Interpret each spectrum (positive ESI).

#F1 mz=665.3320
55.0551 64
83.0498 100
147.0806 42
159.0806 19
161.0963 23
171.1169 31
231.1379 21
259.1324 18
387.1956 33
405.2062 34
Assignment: [M+H]+ of C38H48O10; a weak lead is 1-O-Deacetyl-1-O-tigloylohchinolide B, CC=C(C)C(=O)OC1C2OCC3(C)C(OC(C)=O)CC(OC(=O)C(C)=CC)C(C)(C23)C2CC(=O)OC3CC(c4ccoc4)C(C)=C3C12C or something close to it. Energy setting: 27.5.
Peak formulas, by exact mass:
- 55.0551 C4H7+
- 83.0498 C5H7O+
- 147.0806 C10H11O+
- 159.0806 C11H11O+
- 161.0963 C11H13O+
- 171.1169 C13H15+
- 231.1379 C15H19O2+
- 387.1956 C26H27O3+
- 405.2062 C26H29O4+

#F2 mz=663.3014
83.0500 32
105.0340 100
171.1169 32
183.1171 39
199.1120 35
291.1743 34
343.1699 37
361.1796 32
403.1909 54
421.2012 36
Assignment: Ion formula probably C34H47O13+. Energy setting: 27.5.
Ranked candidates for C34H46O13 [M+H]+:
- Angulatin A, CC(=O)OC1CC(C)(O)C23OC(C)(C)C(C(OC(=O)C(C)C)C(OC(=O)c4ccccc4)C2(COC(=O)C(C)C)C1OC(C)=O)C3O 15%
- something else 85%
Peak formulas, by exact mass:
- 83.0500 C5H7O+
- 105.0340 C7H5O+
- 171.1169 C13H15+
- 183.1171 C14H15+
- 199.1120 C14H15O+
- 291.1743 C21H23O+
- 343.1699 C24H23O2+
- 361.1796 C24H25O3+
- 421.2012 C26H29O5+

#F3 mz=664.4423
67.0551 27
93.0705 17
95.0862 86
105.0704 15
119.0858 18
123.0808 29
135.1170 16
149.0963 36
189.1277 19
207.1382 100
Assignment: Ion formula probably C37H62NO9+. Energy setting: 27.5.
Peak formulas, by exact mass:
- 67.0551 C5H7+
- 93.0705 C7H9+
- 95.0862 C7H11+
- 105.0704 C8H9+
- 119.0858 C9H11+
- 123.0808 C8H11O+
- 135.1170 C10H15+
- 149.0963 C10H13O+
- 189.1277 C13H17O+
- 207.1382 C13H19O2+

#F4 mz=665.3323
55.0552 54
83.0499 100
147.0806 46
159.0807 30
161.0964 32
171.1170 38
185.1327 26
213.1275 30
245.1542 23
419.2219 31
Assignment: Ion C38H49O10+, likely [M+H]+ of C38H48O10; structure open. Energy setting: 27.5.
Peak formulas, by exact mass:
- 55.0552 C4H7+
- 83.0499 C5H7O+
- 147.0806 C10H11O+
- 159.0807 C11H11O+
- 161.0964 C11H13O+
- 171.1170 C13H15+
- 185.1327 C14H17+
- 213.1275 C15H17O+
- 245.1542 C16H21O2+
- 419.2219 C27H31O4+

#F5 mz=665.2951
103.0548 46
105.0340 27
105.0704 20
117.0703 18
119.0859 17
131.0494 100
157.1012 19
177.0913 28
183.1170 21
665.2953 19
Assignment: Candidate ion formulas, none certain: C37H45O11+ (score 0.54, explains 100%); C30H50O14P+ (score 0.09, explains 100%). Top candidate: [M+H]+ of C37H44O11. Assuming C37H45O11+: assigned ions: 183.1170 C14H15+, 177.0913 C11H13O2+, 157.1012 C12H13+, 131.0494 C9H7O+, 119.0859 C9H11+, 117.0703 C9H9+, 105.0704 C8H9+, 105.0340 C7H5O+, 103.0548 C8H7+. Energy setting: 27.5.

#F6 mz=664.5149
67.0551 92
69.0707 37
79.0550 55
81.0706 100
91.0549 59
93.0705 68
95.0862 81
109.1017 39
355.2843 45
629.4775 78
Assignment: Ion formula probably C39H70NO7+. Energy setting: 27.5.
Peak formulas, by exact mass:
- 67.0551 C5H7+
- 69.0707 C5H9+
- 79.0550 C6H7+
- 81.0706 C6H9+
- 91.0549 C7H7+
- 93.0705 C7H9+
- 95.0862 C7H11+
- 109.1017 C8H13+
- 355.2843 C21H39O4+
- 629.4775 C39H65O6+

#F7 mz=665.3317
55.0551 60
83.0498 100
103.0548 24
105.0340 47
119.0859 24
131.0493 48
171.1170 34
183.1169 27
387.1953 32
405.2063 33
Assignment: Ion C38H49O10+, likely [M+H]+ of C38H48O10; structure open. Likely class: Prenol lipids. Energy setting: 27.5.
Peak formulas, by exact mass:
- 55.0551 C4H7+
- 83.0498 C5H7O+
- 103.0548 C8H7+
- 105.0340 C7H5O+
- 119.0859 C9H11+
- 131.0493 C9H7O+
- 171.1170 C13H15+
- 183.1169 C14H15+
- 387.1953 C26H27O3+
- 405.2063 C26H29O4+

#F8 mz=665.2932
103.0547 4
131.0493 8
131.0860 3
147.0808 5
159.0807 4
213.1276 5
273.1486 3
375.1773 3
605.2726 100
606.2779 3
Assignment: Ion formula probably C35H46NaO11+. Energy setting: 27.5.
Peak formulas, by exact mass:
- 131.0493 C9H7O+
- 147.0808 C10H11O+
- 213.1276 C15H17O+
- 605.2726 C33H42NaO9+

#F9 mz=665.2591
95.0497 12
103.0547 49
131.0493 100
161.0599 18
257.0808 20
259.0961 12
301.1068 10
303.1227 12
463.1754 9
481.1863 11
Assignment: Ion C36H41O12+, likely [M+H]+ of C36H40O12; structure open. Energy setting: 27.5.
Peak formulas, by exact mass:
- 95.0497 C6H7O+
- 103.0547 C8H7+
- 131.0493 C9H7O+
- 161.0599 C10H9O2+
- 257.0808 C15H13O4+
- 303.1227 C17H19O5+
- 463.1754 C27H27O7+
- 481.1863 C27H29O8+

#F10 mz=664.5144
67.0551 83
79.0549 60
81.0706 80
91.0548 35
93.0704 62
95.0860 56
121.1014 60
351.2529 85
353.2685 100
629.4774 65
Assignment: Ion formula probably C39H70NO7+. Energy setting: 27.5.
Peak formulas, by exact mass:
- 67.0551 C5H7+
- 79.0549 C6H7+
- 81.0706 C6H9+
- 91.0548 C7H7+
- 93.0704 C7H9+
- 95.0860 C7H11+
- 121.1014 C9H13+
- 351.2529 C21H35O4+
- 353.2685 C21H37O4+
- 629.4774 C39H65O6+

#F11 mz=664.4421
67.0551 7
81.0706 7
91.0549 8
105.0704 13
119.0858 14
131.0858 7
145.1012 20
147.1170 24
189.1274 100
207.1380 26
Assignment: Ion C37H62NO9+, likely [M+NH4]+ of C37H58O9; structure open. Energy setting: 27.5.
Peak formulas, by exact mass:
- 67.0551 C5H7+
- 81.0706 C6H9+
- 91.0549 C7H7+
- 105.0704 C8H9+
- 119.0858 C9H11+
- 131.0858 C10H11+
- 145.1012 C11H13+
- 147.1170 C11H15+
- 189.1274 C13H17O+
- 207.1380 C13H19O2+

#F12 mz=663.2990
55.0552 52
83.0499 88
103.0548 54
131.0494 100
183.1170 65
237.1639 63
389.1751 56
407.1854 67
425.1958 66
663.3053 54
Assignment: Small ions: 103.0548 C8H7+, 83.0499 C5H7O+. Candidate ion formulas, none certain: C32H48NaO13+ (score 0.22, explains 90%). Energy setting: 27.5.

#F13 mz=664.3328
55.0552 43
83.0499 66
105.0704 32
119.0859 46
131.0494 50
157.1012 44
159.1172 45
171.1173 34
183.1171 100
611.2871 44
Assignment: Ion formula probably C34H50NO12+. Energy setting: 27.5.
Peak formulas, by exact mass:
- 55.0552 C4H7+
- 83.0499 C5H7O+
- 105.0704 C8H9+
- 119.0859 C9H11+
- 131.0494 C9H7O+
- 157.1012 C12H13+
- 159.1172 C12H15+
- 171.1173 C13H15+
- 183.1171 C14H15+
- 611.2871 C34H43O10+

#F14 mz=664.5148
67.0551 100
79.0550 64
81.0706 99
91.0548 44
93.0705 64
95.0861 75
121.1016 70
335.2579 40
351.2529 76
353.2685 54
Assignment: Ion formula probably C39H70NO7+. Energy setting: 27.5.
Peak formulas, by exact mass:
- 67.0551 C5H7+
- 79.0550 C6H7+
- 81.0706 C6H9+
- 91.0548 C7H7+
- 93.0705 C7H9+
- 95.0861 C7H11+
- 121.1016 C9H13+
- 335.2579 C21H35O3+
- 351.2529 C21H35O4+
- 353.2685 C21H37O4+

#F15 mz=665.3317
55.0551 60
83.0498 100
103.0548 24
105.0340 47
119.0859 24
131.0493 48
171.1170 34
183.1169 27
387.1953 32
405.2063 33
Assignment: Ion C38H49O10+, likely [M+H]+ of C38H48O10; structure open. Energy setting: 27.5.
Peak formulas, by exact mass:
- 55.0551 C4H7+
- 83.0498 C5H7O+
- 103.0548 C8H7+
- 105.0340 C7H5O+
- 119.0859 C9H11+
- 131.0493 C9H7O+
- 171.1170 C13H15+
- 183.1169 C14H15+
- 387.1953 C26H27O3+
- 405.2063 C26H29O4+

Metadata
Study organism: Melia azedarach
Acquired on: Q Exactive
Project: Reference metabolome of Melia azedarach, several tissues, redundant spectra removed
